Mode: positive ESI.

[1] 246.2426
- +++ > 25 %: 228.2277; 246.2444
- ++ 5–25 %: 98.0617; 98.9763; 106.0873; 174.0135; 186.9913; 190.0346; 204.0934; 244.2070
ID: Likely formula C14H31NO2 ([M+H]+, ion C14H32NO2+). It comes off at 212 s.

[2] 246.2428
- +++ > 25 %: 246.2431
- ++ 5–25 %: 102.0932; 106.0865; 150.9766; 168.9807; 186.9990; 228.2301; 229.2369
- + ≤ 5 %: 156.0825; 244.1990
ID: Ion formula probably C14H32NO2+. It comes off at 226 s.

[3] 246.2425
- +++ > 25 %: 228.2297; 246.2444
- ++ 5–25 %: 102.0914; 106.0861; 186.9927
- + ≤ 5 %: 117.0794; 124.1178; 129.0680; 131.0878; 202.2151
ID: Ion formula probably C14H32NO2+. It comes off at 230 s.

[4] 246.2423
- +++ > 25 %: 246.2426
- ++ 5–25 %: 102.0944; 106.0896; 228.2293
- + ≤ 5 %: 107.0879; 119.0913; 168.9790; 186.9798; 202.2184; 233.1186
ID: Ion formula probably C14H32NO2+. It comes off at 232 s.

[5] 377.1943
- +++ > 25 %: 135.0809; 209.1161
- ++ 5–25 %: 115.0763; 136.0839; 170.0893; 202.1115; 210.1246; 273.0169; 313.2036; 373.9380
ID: Likely Bisphenol A bis(2,3-dihydroxypropyl) ether, CC(C)(c1ccc(OCC(O)CO)cc1)c1ccc(OCC(O)CO)cc1 (C21H28O6, [M+H]+). Likely class: Benzene and substituted derivatives. Estimated probability 0.83. It comes off at 232 s.
Candidates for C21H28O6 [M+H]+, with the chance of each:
Bisphenol A bis(2,3-dihydroxypropyl) ether, CC(C)(c1ccc(OCC(O)CO)cc1)c1ccc(OCC(O)CO)cc1: 0.83
not listed: 0.17

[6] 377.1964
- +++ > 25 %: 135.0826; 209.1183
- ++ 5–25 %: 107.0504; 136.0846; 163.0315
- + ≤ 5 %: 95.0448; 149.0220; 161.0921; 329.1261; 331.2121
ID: Ion formula probably C21H29O6+. A better scan would help confirm this. Some main peaks are unassigned, so the spectrum may be mixed. It comes off at 238 s.

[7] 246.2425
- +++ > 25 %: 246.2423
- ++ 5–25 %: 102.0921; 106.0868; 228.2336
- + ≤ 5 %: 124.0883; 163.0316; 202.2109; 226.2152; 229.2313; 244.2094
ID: Mass differences fit H2O to 228.2336. Composition C14H32NO2+; not identified further. Estimated probability 0.99. It comes off at 250 s.
Candidates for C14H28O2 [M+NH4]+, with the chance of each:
Myristic acid, CCCCCCCCCCCCCC(=O)O: 0.30
not listed: 0.70

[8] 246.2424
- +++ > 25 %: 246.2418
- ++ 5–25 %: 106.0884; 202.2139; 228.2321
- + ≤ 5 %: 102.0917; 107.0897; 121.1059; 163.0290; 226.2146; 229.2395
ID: Mass differences fit H2O to 228.2321. Composition C14H32NO2+; not identified further. It comes off at 253 s.

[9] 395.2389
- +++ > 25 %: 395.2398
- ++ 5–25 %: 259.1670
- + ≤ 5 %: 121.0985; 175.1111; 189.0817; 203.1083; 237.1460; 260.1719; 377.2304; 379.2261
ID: Mass differences fit H2O to 377.2304. No formula scored well. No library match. It comes off at 269 s.

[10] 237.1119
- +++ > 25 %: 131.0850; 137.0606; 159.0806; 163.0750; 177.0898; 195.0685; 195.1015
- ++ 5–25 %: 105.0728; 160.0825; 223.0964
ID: Mass differences fit C2H2O to 195.1015. Likely formula C13H16O4 ([M+H]+, ion C13H17O4+). Estimated probability 0.87. It comes off at 287 s.

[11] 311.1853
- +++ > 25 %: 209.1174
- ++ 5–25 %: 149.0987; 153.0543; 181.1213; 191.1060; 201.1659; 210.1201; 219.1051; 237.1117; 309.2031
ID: Ion formula probably C17H27O5+. The call may need more than this one scan. Estimated probability 0.64. It comes off at 288 s.

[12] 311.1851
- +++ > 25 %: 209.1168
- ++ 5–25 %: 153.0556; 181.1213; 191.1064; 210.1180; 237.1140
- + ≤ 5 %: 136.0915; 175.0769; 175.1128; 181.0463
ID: Small ions: 153.0556 C8H9O3+. Tentative formulas, best first: C17H27O5+ 0.58. Top candidate: [M+H]+ of C17H26O5. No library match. It comes off at 289 s.

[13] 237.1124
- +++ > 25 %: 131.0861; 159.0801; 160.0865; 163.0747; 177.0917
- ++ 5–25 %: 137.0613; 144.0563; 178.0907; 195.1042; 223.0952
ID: Mass differences fit C2H4O2 to 177.0917. Ion formula probably C13H17O4+. Possibly formed in the source. Estimated probability 0.82. It comes off at 292 s.

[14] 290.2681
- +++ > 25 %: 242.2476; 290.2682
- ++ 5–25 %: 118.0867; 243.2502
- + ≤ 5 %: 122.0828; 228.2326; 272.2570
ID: Likely formula C16H35NO3 ([M+H]+, ion C16H36NO3+). Likely class: Organonitrogen compounds. Estimated probability 0.80. It comes off at 296 s.
Candidates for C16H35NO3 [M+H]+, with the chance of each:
N,N-bis(2-hydroxyethyl)dodecan-1-amine oxide, CCCCCCCCCCCC[N+]([O-])(CCO)CCO: 0.46
not listed: 0.54

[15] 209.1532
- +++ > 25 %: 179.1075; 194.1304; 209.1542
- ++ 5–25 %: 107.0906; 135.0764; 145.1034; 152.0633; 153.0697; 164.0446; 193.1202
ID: Composition C13H21O2+; not identified further. It comes off at 298 s.

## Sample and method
MS platform: maXis
Run type: blank
Method: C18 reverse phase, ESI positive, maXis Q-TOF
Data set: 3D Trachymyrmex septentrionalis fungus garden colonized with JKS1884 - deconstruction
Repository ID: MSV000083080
